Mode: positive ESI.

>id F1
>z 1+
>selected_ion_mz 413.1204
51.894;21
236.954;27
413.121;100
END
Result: Tentative composition C20H22NaO8+. This scan alone may not settle the call. Observed at 183 s.

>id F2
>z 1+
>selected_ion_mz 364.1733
95.038;6
132.081;11 C9H10N+
170.836;6
189.070;6 C15H9+
241.123;7
346.163;100 C17H25NNaO5+
364.173;62 C17H27NNaO6+ precursor
END
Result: Tentative composition C17H27NNaO6+. (p = 0.65). Observed at 208 s.

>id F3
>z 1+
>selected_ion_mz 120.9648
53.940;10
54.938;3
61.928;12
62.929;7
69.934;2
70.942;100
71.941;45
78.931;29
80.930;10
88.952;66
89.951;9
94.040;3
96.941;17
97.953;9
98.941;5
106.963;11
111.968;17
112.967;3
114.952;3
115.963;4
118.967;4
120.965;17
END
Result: Likely inorganic or metal-containing ion. (p = 0.80). Observed at 717 s.

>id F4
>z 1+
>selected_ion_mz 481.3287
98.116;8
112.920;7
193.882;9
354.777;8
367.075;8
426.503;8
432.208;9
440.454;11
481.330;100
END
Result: Tentative composition C29H46NaO4+. This ion alone may not settle the call. Observed at 367 s.

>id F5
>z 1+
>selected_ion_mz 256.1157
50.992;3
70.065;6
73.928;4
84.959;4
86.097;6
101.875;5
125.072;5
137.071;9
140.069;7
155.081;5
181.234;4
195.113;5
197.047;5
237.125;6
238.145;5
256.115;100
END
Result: Tentative composition C10H19NNaO5+. This ion alone may not settle the call. Observed at 32 s.

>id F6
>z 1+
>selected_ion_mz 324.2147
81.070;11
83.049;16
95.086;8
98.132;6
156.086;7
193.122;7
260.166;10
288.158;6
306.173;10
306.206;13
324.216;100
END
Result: Tentative composition C16H31NNaO4+. Observed at 239 s.

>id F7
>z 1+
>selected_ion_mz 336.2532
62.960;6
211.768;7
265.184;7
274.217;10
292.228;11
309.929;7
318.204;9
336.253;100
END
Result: Composition C20H34NO3+; not identified further. Observed at 230 s.

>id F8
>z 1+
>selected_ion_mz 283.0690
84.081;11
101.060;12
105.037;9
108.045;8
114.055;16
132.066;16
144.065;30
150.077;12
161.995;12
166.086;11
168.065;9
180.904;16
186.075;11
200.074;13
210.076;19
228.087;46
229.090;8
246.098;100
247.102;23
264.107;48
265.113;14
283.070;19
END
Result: Fragments with one fitting formula: 168.065 C8H10NO3+, 150.077 C6H8N5+, 144.065 C6H10NO3+, 132.066 C5H10NO3+, 114.055 C5H8NO2+, 108.045 C6H6NO+, 101.060 C5H9O2+, 84.081 C5H10N+. No formula scored well. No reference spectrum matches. Observed at 18 s.

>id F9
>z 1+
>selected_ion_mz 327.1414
55.055;6 C4H7+
83.936;7
101.060;6 C5H9O2+
123.043;8 C7H7O2+
123.081;8 C8H11O+
141.052;8 C5H10NaO3+
182.849;6
211.094;100 C9H16NaO4+
270.709;8
292.228;8
308.222;8
310.237;9
327.141;15 C14H24NaO7+ precursor
END
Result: Tentative composition C14H24NaO7+. (p = 0.54). Observed at 195 s.

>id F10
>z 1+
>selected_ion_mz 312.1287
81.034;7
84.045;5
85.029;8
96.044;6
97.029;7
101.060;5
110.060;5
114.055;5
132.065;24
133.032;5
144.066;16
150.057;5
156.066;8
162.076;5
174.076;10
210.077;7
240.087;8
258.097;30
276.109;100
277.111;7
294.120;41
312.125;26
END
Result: Ion C11H22NO9+, likely [M+H]+ of C11H21NO9; structure open. Observed at 20 s.

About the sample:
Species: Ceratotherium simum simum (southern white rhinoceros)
MS platform: Q Exactive
Material: feces
Latitude and longitude as deposited: 32.88 N, 117.23 W
Method: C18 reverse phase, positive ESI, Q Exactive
Health: healthy
Extract: methanol-water (1:1)
Sex: female
Setting: zoo
Dataset: SD Zoo - Rhino fecal samples 2019
